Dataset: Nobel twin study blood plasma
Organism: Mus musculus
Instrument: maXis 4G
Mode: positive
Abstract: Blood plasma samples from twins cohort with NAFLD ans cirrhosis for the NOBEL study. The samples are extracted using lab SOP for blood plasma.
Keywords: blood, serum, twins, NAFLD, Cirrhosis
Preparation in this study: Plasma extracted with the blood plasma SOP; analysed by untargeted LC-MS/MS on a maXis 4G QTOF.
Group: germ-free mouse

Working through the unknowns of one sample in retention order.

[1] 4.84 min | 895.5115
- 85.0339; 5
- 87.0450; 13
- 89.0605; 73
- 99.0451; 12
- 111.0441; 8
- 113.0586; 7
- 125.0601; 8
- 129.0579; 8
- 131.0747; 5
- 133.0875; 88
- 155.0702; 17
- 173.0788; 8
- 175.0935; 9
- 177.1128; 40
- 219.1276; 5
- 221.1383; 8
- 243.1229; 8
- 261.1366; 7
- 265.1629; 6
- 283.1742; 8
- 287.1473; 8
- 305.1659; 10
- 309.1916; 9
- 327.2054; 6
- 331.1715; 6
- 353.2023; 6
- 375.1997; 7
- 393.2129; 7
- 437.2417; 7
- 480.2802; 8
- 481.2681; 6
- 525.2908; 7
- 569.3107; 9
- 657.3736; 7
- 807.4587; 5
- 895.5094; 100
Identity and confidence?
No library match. No formula scored well. Fragments with one fitting formula: 133.0875 C6H13O3+, 99.0451 C5H7O2+, 89.0605 C4H9O2+, 87.0450 C4H7O2+.

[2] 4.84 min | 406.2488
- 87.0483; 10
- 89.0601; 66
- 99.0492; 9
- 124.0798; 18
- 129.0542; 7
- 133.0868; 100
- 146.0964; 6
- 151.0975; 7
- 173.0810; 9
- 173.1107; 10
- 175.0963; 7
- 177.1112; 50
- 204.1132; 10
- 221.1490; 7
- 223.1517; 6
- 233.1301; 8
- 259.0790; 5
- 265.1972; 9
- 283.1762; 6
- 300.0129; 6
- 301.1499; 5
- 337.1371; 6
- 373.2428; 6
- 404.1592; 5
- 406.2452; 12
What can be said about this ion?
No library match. No formula scored well. Fragments with one fitting formula: 146.0964 C10H12N+, 133.0868 C6H13O3+, 89.0601 C4H9O2+.

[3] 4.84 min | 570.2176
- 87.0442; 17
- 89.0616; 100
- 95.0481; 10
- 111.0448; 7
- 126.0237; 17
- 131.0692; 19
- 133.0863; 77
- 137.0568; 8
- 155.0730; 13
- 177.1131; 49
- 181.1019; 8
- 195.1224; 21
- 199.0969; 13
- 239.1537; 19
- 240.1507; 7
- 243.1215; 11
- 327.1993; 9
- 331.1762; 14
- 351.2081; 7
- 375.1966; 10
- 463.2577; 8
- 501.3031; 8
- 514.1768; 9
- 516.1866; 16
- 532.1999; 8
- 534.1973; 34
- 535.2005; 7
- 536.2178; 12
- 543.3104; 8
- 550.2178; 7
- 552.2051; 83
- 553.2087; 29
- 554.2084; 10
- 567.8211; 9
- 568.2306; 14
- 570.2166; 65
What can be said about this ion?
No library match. No formula scored well. Losses from the precursor: 2 H2O to 534.1973, 3 H2O to 516.1866. Fragments with one fitting formula: 111.0448 C6H7O2+, 87.0442 C4H7O2+.

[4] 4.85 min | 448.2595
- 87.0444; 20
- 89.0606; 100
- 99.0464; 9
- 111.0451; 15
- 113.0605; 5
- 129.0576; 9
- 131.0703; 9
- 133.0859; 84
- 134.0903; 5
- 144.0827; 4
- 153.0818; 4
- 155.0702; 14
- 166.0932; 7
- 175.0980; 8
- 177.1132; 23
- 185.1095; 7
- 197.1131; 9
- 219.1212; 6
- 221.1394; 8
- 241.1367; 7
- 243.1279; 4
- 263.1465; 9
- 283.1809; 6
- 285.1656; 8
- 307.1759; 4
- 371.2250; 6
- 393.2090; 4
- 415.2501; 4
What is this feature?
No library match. No formula scored well. Fragments with one fitting formula: 113.0605 C6H9O2+, 111.0451 C6H7O2+, 89.0606 C4H9O2+, 87.0444 C4H7O2+.

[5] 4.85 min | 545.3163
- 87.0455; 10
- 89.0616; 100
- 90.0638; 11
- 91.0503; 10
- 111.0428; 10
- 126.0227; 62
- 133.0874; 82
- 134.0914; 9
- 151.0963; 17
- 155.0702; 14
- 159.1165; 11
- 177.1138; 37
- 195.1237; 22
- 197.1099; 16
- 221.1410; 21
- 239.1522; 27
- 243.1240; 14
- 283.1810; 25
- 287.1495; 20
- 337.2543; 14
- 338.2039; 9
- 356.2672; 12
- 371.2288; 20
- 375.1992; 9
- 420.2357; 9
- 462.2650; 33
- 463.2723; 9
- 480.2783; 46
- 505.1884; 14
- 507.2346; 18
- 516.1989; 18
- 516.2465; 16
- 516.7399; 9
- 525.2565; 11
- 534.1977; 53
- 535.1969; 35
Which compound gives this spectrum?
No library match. No formula scored well. Fragments with one fitting formula: 133.0874 C6H13O3+, 87.0455 C4H7O2+.

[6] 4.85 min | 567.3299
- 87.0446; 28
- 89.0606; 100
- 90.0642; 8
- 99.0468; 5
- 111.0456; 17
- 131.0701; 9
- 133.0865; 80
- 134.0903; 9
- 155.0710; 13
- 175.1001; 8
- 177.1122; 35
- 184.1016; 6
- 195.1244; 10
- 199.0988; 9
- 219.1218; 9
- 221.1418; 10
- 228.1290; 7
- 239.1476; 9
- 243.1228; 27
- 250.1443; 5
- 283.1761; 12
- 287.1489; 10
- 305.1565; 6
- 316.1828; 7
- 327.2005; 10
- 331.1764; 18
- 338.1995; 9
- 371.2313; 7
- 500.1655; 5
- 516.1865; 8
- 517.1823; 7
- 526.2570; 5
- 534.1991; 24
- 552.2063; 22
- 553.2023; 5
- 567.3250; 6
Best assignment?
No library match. No formula scored well. Fragments with one fitting formula: 111.0456 C6H7O2+, 89.0606 C4H9O2+, 87.0446 C4H7O2+.

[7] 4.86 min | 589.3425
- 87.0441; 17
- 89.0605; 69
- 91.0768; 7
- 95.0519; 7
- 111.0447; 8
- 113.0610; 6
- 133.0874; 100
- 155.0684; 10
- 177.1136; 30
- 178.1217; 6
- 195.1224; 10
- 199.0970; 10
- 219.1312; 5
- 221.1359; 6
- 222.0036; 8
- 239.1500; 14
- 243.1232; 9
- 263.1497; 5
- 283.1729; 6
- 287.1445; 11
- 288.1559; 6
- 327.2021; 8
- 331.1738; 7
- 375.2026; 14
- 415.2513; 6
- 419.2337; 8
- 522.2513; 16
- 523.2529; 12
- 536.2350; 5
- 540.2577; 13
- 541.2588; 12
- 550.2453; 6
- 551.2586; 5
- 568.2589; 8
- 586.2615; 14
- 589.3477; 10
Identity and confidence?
Tentative composition C26H53O14+. This scan alone may not settle the call. (p = 0.64).
Fragment ions: m/z 87.0441 C4H7O2+ | m/z 89.0605 C4H9O2+ | m/z 91.0768 C4H11O2+ | m/z 111.0447 C6H7O2+ | m/z 113.0610 C6H9O2+ | m/z 133.0874 C6H13O3+ | m/z 177.1136 C8H17O4+ | m/z 199.0970 C10H15O4+ | m/z 239.1500 C10H23O6+ | m/z 243.1232 C12H19O5+ | m/z 263.1497 C12H23O6+ | m/z 287.1445 C21H19O+ | m/z 327.2021 C14H31O8+ | m/z 589.3477 precursor

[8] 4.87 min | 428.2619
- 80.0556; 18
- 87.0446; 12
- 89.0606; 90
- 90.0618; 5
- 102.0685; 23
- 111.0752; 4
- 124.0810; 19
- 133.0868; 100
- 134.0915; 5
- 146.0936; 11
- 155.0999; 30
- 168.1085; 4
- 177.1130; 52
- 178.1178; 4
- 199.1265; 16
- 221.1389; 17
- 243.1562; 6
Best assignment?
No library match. No formula scored well. Fragments with one fitting formula: 133.0868 C6H13O3+, 89.0606 C4H9O2+, 87.0446 C4H7O2+.

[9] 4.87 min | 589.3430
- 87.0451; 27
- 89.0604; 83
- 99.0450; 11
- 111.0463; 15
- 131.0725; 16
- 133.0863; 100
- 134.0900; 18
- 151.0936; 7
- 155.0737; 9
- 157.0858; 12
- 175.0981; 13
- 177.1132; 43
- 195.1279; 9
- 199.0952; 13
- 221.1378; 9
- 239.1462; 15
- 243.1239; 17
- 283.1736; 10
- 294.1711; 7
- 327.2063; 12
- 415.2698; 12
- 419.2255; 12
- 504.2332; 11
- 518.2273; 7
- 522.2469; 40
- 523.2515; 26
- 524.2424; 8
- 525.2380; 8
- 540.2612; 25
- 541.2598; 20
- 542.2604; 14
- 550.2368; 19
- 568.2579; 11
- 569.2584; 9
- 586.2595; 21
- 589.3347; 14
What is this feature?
Tentative composition C26H53O14+. This scan alone may not settle the call.

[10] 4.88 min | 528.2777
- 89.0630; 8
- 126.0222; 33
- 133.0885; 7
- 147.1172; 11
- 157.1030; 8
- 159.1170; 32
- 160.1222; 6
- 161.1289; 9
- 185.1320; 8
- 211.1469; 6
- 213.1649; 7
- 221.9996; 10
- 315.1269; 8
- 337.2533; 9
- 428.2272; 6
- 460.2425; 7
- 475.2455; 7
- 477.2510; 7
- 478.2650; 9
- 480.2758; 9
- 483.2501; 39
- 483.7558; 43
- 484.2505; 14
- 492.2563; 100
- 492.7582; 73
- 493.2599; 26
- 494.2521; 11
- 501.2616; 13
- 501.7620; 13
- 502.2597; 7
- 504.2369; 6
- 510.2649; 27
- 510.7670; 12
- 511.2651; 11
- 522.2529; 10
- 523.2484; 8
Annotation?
Tentative composition C25H39N5NaO6+. The call may need more than this one scan.

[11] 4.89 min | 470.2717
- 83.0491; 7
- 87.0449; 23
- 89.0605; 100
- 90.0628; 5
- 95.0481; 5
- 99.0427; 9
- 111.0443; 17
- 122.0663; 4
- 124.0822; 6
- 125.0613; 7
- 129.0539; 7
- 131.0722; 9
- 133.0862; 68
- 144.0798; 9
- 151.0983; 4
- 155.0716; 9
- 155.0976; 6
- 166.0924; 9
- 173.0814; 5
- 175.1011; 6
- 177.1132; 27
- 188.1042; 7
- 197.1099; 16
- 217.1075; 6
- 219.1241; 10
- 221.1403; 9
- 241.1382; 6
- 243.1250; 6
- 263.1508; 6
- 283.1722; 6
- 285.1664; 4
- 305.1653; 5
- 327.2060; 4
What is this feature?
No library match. No formula scored well. Fragments with one fitting formula: 155.0716 C8H11O3+, 125.0613 C7H9O2+, 89.0605 C4H9O2+, 87.0449 C4H7O2+.

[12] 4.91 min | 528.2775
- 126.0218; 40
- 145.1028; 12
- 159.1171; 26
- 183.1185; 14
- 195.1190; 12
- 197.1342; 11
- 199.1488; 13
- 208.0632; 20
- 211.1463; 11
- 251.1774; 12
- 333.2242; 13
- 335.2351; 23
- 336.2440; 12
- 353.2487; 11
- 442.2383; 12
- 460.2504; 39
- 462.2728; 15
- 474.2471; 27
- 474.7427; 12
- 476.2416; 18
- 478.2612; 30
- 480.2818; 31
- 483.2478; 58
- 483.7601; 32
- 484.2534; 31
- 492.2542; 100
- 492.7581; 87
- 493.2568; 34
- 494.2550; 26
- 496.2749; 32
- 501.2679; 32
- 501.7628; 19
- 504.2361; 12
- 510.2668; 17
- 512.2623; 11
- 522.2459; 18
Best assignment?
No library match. No formula scored well. Losses from the precursor: HCN to 501.2679, 3 H2O to 474.2471. Fragments with one fitting formula: 159.1171 C12H15+, 145.1028 C11H13+.

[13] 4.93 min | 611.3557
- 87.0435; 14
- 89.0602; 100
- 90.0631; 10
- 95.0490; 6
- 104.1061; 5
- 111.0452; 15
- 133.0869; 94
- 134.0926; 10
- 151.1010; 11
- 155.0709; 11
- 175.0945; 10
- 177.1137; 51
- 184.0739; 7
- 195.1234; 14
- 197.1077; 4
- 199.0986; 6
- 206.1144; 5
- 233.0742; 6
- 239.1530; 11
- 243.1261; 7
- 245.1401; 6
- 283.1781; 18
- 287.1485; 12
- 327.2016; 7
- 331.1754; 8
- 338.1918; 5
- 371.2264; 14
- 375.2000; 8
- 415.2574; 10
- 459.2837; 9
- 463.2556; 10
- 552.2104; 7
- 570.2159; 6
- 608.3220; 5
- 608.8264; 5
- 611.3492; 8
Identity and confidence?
Tentative composition C34H52NaO8+. This scan alone may not settle the call. (p = 0.77).
Fragment ions: m/z 95.0490 C6H7O+ | m/z 111.0452 C6H7O2+ | m/z 155.0709 C8H11O3+ | m/z 195.1234 C8H19O5+ | m/z 199.0986 C10H15O4+ | m/z 245.1401 C12H21O5+ | m/z 283.1781 C12H27O7+ | m/z 287.1485 C12H24NaO6+ | m/z 327.2016 C14H31O8+ | m/z 375.2000 C16H32NaO8+

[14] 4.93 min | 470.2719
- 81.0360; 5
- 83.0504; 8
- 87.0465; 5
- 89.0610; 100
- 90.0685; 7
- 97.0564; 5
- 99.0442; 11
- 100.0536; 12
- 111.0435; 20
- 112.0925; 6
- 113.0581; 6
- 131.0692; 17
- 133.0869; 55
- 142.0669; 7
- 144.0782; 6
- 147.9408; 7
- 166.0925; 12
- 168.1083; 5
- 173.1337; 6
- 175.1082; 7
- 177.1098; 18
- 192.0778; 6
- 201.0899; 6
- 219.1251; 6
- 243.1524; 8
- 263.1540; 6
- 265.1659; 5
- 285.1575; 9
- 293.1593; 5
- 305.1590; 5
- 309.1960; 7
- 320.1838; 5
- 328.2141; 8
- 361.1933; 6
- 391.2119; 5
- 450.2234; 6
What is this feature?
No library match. No formula scored well. Fragments with one fitting formula: 173.1337 C13H17+, 133.0869 C6H13O3+, 89.0610 C4H9O2+, 83.0504 C5H7O+.

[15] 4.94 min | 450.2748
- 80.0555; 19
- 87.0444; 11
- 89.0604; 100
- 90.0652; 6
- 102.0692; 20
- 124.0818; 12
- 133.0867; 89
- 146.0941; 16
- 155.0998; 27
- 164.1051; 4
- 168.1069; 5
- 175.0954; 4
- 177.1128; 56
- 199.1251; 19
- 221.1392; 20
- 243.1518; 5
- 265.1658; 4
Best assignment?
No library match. No formula scored well. Fragments with one fitting formula: 89.0604 C4H9O2+, 87.0444 C4H7O2+.

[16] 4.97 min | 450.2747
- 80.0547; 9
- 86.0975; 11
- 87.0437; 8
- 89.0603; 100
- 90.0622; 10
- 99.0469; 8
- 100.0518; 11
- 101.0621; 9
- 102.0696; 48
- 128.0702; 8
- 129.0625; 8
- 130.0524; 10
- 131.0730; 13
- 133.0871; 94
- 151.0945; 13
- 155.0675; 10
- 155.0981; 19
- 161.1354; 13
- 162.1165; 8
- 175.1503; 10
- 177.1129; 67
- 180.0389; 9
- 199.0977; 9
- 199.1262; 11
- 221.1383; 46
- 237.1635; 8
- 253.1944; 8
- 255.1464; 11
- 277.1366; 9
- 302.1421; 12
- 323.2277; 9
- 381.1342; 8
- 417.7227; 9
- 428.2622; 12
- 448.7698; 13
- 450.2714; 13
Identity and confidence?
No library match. No formula scored well. Fragments with one fitting formula: 133.0871 C6H13O3+, 89.0603 C4H9O2+, 87.0437 C4H7O2+, 86.0975 C5H12N+.
